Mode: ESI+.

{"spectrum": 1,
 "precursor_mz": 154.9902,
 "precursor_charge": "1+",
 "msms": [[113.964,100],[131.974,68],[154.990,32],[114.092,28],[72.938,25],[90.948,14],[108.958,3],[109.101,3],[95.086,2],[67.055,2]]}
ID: Reads as inorganic or metal-containing ion. (p = 0.80). Retention 18.4 min.

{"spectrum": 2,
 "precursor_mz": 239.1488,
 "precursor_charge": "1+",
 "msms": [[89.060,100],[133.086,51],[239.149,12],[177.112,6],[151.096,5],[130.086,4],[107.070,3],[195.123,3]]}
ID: Likely pentaethylene glycol, OCCOCCOCCOCCOCCO (C10H22O6, [M+H]+). Likely class: Organooxygen compounds. (p = 0.90). Retention 18.6 min.
Candidates for C10H22O6 [M+H]+, with the chance of each: pentaethylene glycol, OCCOCCOCCOCCOCCO: 0.90; other: 0.10
Assigned peaks: 89.060 C4H9O2+ (*CCOCCO); 133.086 C6H13O3+ (*CCOCCOCCO); 151.096 C6H15O4+ (*OCCOCCOCCO); 177.112 C8H17O4+ (*CCOCCOCCOCCO); 239.149 C10H23O6+ (precursor)

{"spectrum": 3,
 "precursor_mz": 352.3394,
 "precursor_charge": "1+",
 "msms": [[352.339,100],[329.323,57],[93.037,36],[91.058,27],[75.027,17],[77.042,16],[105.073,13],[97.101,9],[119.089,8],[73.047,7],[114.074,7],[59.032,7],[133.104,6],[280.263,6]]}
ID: Fragments with one fitting formula: 97.101 C7H13+. Retention 18.5 min.

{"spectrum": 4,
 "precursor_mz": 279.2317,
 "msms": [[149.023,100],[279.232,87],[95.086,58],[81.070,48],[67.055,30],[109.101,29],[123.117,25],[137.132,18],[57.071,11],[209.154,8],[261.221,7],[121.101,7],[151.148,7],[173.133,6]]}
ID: Ion formula C18H31O2+; adduct and structure open. Likely class: Fatty Acyls. (p = 1.00). Retention 18.5 min.
Assigned peaks: 57.071 C4H9+; 67.055 C5H7+; 81.070 C6H9+; 95.086 C7H11+; 109.101 C8H13+; 121.101 C9H13+; 123.117 C9H15+; 137.132 C10H17+; 151.148 C11H19+; 209.154 C13H21O2+ loss of C5H10; 261.221 C18H29O+ loss of H2O; 279.232 C18H31O2+ (precursor)

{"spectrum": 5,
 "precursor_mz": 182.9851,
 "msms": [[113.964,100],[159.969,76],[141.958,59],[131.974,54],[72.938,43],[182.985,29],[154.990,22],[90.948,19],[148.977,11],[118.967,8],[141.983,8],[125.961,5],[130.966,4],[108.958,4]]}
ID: Reads as inorganic or metal-containing ion. (p = 0.80). Retention 18.6 min.

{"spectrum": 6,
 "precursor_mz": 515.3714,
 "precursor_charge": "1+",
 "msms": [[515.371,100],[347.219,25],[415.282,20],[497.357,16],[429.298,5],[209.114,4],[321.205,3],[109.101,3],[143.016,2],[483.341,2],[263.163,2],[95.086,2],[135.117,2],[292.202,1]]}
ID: C30H52NaO5+; most likely C30H52O5 as [M+Na]+. No structure assigned. (p = 0.83). Retention 18.6 min.
Candidates for C30H52O5 [M+Na]+, with the chance of each: CC(C)=CCCC(C)=CCCC(C)(O)C1CCC(C2(C)CCC(C3(C)CCC(C(C)(C)O)O3)O2)O1: 0.13; other: 0.87
Assigned peaks: 95.086 C7H11+; 109.101 C8H13+; 135.117 C10H15+; 209.114 C10H18NaO3+; 263.163 C14H24NaO3+; 347.219 C19H32NaO4+; 415.282 C24H40NaO4+; 429.298 C25H42NaO4+ loss of C5H10O; 515.371 C30H52NaO5+ (precursor)

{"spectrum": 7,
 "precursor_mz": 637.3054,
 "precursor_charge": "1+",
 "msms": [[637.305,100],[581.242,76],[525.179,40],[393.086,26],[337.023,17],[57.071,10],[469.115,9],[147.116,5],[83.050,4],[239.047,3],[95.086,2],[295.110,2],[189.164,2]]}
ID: [M+H]+ of C33H50O8P2; best candidate, uncertain: CC(C)(C)c1ccc(OP2(=O)OCC3(CO2)COP(=O)(Oc2ccc(C(C)(C)C)cc2C(C)(C)C)OC3)c(C(C)(C)C)c1. Likely class: Organic phosphoric acids and derivatives. (p = 0.65). Retention 18.5 min.
Candidates for C33H50O8P2 [M+H]+, with the chance of each: CC(C)(C)c1ccc(OP2(=O)OCC3(CO2)COP(=O)(Oc2ccc(C(C)(C)C)cc2C(C)(C)C)OC3)c(C(C)(C)C)c1: 0.65; other: 0.35
Assigned peaks: 57.071 C4H9+; 83.050 C5H7O+; 147.116 C11H15+; 337.023 C11H15O8P2+; 393.086 C15H23O8P2+; 525.179 C25H35O8P2+; 581.242 C29H43O8P2+ loss of C4H8; 637.305 C33H51O8P2+ (precursor)

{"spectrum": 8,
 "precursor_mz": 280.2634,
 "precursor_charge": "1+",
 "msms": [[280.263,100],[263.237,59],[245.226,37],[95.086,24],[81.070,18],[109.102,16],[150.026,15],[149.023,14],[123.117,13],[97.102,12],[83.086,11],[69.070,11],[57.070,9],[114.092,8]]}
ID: Ion formula C18H34NO+; adduct and structure open. Likely class: Fatty Acyls. (p = 1.00). Retention 18.3 min.
Assigned peaks: 57.070 C4H9+; 69.070 C5H9+; 81.070 C6H9+; 83.086 C6H11+; 95.086 C7H11+; 97.102 C7H13+; 109.102 C8H13+; 114.092 C6H12NO+; 123.117 C9H15+; 245.226 C18H29+ loss of H2O + NH3; 263.237 C18H31O+ loss of NH3; 280.263 C18H34NO+ (precursor)

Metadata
Organism: Solanum
Instrument: Q Exactive Plus
Preparation in this study: Herbarium plant material extracted; LC-MS/MS on Q Exactive Plus in positive mode.
Method: positive mode, Q Exactive Plus
Material: herbarium plant specimen
Study: RFA Herbarium Solanum samples 2018
Keywords: Solanum, Herbarium
MassIVE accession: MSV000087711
